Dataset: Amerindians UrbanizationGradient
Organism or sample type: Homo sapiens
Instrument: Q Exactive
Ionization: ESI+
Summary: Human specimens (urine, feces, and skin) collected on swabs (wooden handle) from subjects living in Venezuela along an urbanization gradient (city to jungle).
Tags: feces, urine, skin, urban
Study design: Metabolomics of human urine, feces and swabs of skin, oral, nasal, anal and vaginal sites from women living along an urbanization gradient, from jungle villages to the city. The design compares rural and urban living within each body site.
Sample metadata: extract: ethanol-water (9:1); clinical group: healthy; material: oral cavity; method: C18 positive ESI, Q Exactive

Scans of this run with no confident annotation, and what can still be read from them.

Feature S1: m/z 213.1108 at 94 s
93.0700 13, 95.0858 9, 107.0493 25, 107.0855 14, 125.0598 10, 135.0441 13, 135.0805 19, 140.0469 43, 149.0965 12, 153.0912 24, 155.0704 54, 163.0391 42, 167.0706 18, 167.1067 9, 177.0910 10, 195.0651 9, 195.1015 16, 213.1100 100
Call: Neutral losses: H2O to 195.1015, 2 H2O to 177.0910, CH2O2 to 167.1067. Small ions: 155.0704 C8H11O3+, 149.0965 C10H13O+, 107.0855 C8H11+, 107.0493 C7H7O+, 95.0858 C7H11+, 93.0700 C7H9+.

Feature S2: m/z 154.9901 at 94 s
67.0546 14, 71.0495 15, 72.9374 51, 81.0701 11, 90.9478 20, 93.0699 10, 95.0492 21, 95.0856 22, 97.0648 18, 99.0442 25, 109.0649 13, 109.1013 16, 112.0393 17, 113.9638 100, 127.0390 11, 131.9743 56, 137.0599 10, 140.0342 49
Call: Likely iron adduct ion: FeC4H7N2O+. Confidence 0.93.

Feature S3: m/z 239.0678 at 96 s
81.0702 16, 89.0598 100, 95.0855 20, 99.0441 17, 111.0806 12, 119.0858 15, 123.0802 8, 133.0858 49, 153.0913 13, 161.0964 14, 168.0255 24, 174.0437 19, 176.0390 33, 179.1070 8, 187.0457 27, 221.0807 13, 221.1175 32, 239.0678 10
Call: C10H16KO4+; most likely C10H16O4 as [M+K]+. No structure assigned. Confidence 0.73.
Assigned peaks: 239.0678 precursor; 174.0437 C9H11KO+•; 153.0913 C9H13O2+ (CH3KO2 lost); 123.0802 C8H11O+ (C2H5KO3 lost); 119.0858 C9H11+ (CH5KO4 lost); 111.0806 C7H11O+ (C3H5KO3 lost); 99.0441 C5H7O2+ (C5H9KO2 lost); 95.0855 C7H11+ (C3H5KO4 lost); 89.0598 C4H9O2+ (C6H7KO2 lost); 81.0702 C6H9+ (C4H7KO4 lost)

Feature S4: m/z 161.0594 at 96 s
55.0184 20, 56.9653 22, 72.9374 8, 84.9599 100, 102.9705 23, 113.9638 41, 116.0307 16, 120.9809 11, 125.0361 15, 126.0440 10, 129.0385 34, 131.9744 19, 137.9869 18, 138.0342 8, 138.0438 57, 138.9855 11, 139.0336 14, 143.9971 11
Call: Best ion formula, uncertain: C10H9O2+. The call may need more than this one scan. Some main peaks are unassigned, so the spectrum may be mixed.

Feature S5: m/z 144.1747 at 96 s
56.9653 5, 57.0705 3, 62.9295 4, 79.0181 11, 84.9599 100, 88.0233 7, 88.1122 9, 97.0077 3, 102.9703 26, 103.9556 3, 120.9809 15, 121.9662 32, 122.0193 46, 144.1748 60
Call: Best ion formula, uncertain: C9H22N+. The call may need more than this one scan. Some main peaks are unassigned, so the spectrum may be mixed.

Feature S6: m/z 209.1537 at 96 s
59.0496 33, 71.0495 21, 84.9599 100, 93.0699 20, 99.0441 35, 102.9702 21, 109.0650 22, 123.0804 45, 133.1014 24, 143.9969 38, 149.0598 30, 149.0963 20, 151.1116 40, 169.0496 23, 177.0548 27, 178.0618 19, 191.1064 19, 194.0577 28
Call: C13H21O2+; most likely C13H20O2 as [M+H]+. No structure assigned. Confidence 0.76.
Chance of each structure for C13H20O2 [M+H]+: CC(=O)C=CC12OC1(C)CCCC2(C)C: 10%; CC(=O)C=CC1C(C)=CC(O)CC1(C)C: 6%; other: 84%
Assigned peaks: 151.1116 C10H15O+ (C3H6O lost); 149.0963 C10H13O+ (C3H8O lost); 123.0804 C8H11O+ (C5H10O lost); 109.0650 C7H9O+ (C6H12O lost); 99.0441 C5H7O2+ (C8H14 lost); 93.0699 C7H9+ (C6H12O2 lost); 71.0495 C4H7O+ (C9H14O lost); 59.0496 C3H7O+ (C10H14O lost)

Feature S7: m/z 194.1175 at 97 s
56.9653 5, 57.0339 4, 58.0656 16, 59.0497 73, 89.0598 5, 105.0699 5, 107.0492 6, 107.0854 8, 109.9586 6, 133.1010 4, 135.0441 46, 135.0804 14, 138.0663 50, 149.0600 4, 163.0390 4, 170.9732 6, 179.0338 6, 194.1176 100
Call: C11H16NO2+; most likely C11H15NO2 as [M+H]+. No structure assigned. Confidence 0.79.
Chance of each structure for C11H15NO2 [M+H]+: 4-amino-2,2-dimethyl-3,4-dihydrochromen-6-ol, CC1(C)CC(N)c2cc(O)ccc2O1: 14%; 4-amino-2,2-dimethyl-3,4-dihydrochromen-8-ol, CC1(C)CC(N)c2cccc(O)c2O1: 9%; 4-amino-2,2-dimethyl-3,4-dihydrochromen-7-ol, CC1(C)CC(N)c2ccc(O)cc2O1: 6%; other: 71%
Assigned peaks: 194.1176 precursor; 149.0600 C9H9O2+ (C2H7N lost); 135.0804 C9H11O+ (C2H5NO lost); 135.0441 C8H7O2+ (C3H9N lost); 107.0854 C8H11+ (C3H5NO2 lost); 107.0492 C7H7O+ (C4H9NO lost); 105.0699 C8H9+ (C3H7NO2 lost); 59.0497 C3H7O+ (C8H9NO lost); 58.0656 C3H8N+ (C8H8O2 lost); 57.0339 C3H5O+ (C8H11NO lost)

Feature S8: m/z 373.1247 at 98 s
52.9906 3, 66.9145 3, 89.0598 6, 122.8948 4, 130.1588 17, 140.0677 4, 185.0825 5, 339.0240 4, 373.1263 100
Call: Small ions: 130.1588 C8H20N+, 89.0598 C4H9O2+.

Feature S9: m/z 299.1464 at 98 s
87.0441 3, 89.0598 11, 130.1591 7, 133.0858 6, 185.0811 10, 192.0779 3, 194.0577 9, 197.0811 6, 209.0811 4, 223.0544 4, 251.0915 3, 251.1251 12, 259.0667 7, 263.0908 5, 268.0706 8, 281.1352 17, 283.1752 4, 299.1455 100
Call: Best ion formula, uncertain: C13H24NaO6+. Confidence 0.64.
Assigned peaks: 299.1455 precursor; 281.1352 C13H22NaO5+ (H2O lost); 251.1251 C12H20NaO4+ (CH4O2 lost); 197.0811 C10H13O4+ (C3H11NaO2 lost); 185.0811 C9H13O4+ (C4H11NaO2 lost); 89.0598 C4H9O2+; 87.0441 C4H7O2+

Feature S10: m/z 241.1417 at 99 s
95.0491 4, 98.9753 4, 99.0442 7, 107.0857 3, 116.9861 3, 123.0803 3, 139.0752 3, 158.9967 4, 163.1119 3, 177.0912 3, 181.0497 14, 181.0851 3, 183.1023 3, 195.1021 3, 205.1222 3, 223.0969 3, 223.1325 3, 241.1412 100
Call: Neutral losses: H2O to 223.1325. Small ions: 163.1119 C11H15O+, 107.0857 C8H11+, 99.0442 C5H7O2+.

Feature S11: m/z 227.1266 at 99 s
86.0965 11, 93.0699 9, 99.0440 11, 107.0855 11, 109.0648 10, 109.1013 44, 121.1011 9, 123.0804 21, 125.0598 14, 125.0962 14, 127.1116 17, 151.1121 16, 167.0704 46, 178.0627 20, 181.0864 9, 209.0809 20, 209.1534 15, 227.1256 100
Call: Small ions: 151.1121 C10H15O+, 125.0962 C8H13O+, 109.1013 C8H13+, 107.0855 C8H11+, 93.0699 C7H9+, 86.0965 C5H12N+.

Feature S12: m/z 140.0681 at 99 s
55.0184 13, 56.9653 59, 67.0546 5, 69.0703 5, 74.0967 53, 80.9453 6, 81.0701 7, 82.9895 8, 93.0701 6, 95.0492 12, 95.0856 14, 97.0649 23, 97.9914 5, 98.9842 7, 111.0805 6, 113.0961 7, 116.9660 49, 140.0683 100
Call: Best ion formula, uncertain: C5H11NNaO2+. The call may need more than this one scan. Some main peaks are unassigned, so the spectrum may be mixed.

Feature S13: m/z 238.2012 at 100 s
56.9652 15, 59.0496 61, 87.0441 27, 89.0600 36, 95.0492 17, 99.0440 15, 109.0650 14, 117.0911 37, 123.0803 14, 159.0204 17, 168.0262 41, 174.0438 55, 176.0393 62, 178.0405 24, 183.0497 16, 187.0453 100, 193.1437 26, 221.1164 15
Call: Best ion formula, uncertain: C11H28NO4+. A better scan would help confirm this. Some main peaks are unassigned, so the spectrum may be mixed.

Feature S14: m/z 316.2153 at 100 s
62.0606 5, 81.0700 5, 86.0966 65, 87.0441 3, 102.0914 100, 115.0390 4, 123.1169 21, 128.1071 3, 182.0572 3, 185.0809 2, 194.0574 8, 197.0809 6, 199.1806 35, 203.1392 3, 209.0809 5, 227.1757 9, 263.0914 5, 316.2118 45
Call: Small ions: 123.1169 C9H15+, 102.0914 C5H12NO+, 86.0966 C5H12N+.

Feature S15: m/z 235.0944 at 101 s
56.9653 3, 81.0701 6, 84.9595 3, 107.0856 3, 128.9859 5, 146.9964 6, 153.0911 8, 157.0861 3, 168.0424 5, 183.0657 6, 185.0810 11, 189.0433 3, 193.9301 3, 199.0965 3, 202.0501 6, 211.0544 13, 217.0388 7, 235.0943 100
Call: Best ion formula, uncertain: C11H16NaO4+.

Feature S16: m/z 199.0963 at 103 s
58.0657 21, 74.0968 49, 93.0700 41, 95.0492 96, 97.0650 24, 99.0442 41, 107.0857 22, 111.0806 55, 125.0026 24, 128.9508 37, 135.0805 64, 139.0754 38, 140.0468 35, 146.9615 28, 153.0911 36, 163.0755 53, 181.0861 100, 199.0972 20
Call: C10H15O4+; most likely C10H14O4 as [M+H]+. No structure assigned. Confidence 0.82.
Assigned peaks: 199.0972 precursor; 181.0861 C10H13O3+ (H2O lost); 163.0755 C10H11O2+ (2 H2O lost); 153.0911 C9H13O2+ (CH2O2 lost); 140.0468 C7H8O3+•; 139.0754 C8H11O2+ (C2H4O2 lost); 135.0805 C9H11O+ (CH2O2 + H2O lost); 111.0806 C7H11O+ (C3H4O3 lost); 107.0857 C8H11+ (C2H4O4 lost); 99.0442 C5H7O2+ (C5H8O2 lost); 97.0650 C6H9O+ (C4H6O3 lost); 95.0492 C6H7O+ (C4H8O3 lost); 93.0700 C7H9+ (C3H6O4 lost)

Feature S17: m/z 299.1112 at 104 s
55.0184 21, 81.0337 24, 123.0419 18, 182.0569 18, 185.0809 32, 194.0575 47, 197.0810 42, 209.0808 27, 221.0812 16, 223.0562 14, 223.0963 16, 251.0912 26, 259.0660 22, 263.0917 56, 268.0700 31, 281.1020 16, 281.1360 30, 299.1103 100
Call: Neutral losses: H2O to 281.1020, CH5N to 268.0700. Small ions: 81.0337 C5H5O+, 55.0184 C3H3O+.

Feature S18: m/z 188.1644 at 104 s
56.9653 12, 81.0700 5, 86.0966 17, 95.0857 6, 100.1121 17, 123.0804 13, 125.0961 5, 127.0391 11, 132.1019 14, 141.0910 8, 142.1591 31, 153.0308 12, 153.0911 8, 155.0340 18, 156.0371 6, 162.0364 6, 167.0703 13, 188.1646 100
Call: Tentatively 2-(dibutylamino)acetic acid, CCCCN(CCCC)CC(=O)O or a related isomer (C10H21NO2, [M+H]+).

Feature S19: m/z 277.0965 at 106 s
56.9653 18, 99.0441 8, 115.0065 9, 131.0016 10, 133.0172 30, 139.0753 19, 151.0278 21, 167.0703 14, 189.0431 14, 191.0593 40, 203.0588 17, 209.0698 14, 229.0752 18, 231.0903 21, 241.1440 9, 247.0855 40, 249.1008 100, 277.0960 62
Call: Likely calcium adduct ion: CaC10H21O6+. Confidence 0.95.

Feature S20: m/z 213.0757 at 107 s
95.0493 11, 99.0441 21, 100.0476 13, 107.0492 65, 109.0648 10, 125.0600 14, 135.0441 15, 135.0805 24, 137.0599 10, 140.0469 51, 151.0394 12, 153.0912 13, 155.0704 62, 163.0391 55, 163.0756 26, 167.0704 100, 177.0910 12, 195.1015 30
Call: Tentatively Danielone, COc1cc(C(=O)CO)cc(OC)c1O (C10H12O5, [M+H]+). Confidence 0.66.
Chance of each structure for C10H12O5 [M+H]+: Danielone, COc1cc(C(=O)CO)cc(OC)c1O: 66%; other: 34%
Assigned peaks: 167.0704 C9H11O3+ (CH2O2 lost); 163.0391 C9H7O3+ (CH6O2 lost); 155.0704 C8H11O3+ (C2H2O2 lost); 151.0394 C8H7O3+ (C2H6O2 lost); 140.0469 C7H8O3+•; 137.0599 C8H9O2+ (C2H4O3 lost); 135.0805 C9H11O+ (CH2O4 lost); 135.0441 C8H7O2+ (C2H6O3 lost); 125.0600 C7H9O2+ (C3H4O3 lost); 109.0648 C7H9O+ (C3H4O4 lost); 107.0492 C7H7O+ (C3H6O4 lost); 99.0441 C5H7O2+ (C5H6O3 lost); 95.0493 C6H7O+ (C4H6O4 lost)

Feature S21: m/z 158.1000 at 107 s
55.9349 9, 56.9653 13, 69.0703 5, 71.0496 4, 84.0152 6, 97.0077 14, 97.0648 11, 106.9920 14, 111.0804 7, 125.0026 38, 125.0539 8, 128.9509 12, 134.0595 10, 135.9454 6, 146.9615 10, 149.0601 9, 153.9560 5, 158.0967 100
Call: Small ions: 69.0703 C5H9+.

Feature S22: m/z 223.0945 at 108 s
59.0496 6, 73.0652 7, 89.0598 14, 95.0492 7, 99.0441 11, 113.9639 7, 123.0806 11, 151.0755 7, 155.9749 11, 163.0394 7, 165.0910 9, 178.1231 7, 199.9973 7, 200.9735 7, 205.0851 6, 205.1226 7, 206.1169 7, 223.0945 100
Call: C10H16NaO4+; most likely C10H16O4 as [M+Na]+. No structure assigned. A better scan would help confirm this. Confidence 0.72.
Assigned peaks: 223.0945 precursor; 165.0910 C10H13O2+ (H3NaO2 lost); 151.0755 C9H11O2+ (CH5NaO2 lost); 123.0806 C8H11O+ (C2H5NaO3 lost); 99.0441 C5H7O2+ (C5H9NaO2 lost); 95.0492 C6H7O+ (C4H9NaO3 lost); 89.0598 C4H9O2+ (C6H7NaO2 lost); 73.0652 C4H9O+ (C6H7NaO3 lost); 59.0496 C3H7O+ (C7H9NaO3 lost)

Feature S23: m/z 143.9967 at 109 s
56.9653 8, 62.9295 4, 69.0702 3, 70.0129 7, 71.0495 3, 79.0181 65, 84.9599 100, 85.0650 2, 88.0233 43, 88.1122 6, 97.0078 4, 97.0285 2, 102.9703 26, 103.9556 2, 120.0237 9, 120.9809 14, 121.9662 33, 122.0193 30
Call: Likely inorganic or metal-containing ion. A better scan would help confirm this. Confidence 0.78.

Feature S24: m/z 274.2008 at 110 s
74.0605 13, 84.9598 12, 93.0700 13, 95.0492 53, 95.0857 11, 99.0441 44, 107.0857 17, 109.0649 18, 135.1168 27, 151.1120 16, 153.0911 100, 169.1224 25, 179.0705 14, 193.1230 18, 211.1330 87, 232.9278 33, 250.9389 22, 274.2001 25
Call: C14H28NO4+; most likely C14H24O4 as [M+NH4]+. No structure assigned. Confidence 0.72.
Assigned peaks: 274.2001 precursor; 211.1330 C12H19O3+ (C2H9NO lost); 193.1230 C12H17O2+ (C2H11NO2 lost); 169.1224 C10H17O2+ (C4H11NO2 lost); 135.1168 C10H15+ (C4H13NO4 lost); 109.0649 C7H9O+ (C7H19NO3 lost); 107.0857 C8H11+ (C6H17NO4 lost); 99.0441 C5H7O2+ (C9H21NO2 lost); 95.0857 C7H11+ (C7H17NO4 lost); 95.0492 C6H7O+ (C8H21NO3 lost); 93.0700 C7H9+ (C7H19NO4 lost)

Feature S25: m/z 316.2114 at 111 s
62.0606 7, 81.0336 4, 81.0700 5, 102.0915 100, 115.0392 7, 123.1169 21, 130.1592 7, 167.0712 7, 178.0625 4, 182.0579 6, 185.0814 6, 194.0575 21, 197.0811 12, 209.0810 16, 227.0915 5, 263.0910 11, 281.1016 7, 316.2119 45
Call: C16H30NO5+; most likely C16H29NO5 as [M+H]+. No structure assigned. A better scan would help confirm this. Confidence 0.91.
Chance of each structure for C16H29NO5 [M+H]+: COC(=O)CCC(=O)OCCN1C(C)(C)CC(O)CC1(C)C: 40%; C=C(CC(=O)OC)OOCCN1C(C)(C)CC(O)CC1(C)C: 4%; other: 56%
Assigned peaks: 316.2119 precursor; 185.0814 C9H13O4+ (C7H17NO lost); 167.0712 C9H11O3+ (C7H19NO2 lost); 130.1592 C8H20N+ (C8H10O5 lost); 123.1169 C9H15+ (C7H15NO5 lost); 115.0392 C5H7O3+; 102.0915 C5H12NO+; 81.0700 C6H9+; 62.0606 C2H8NO+
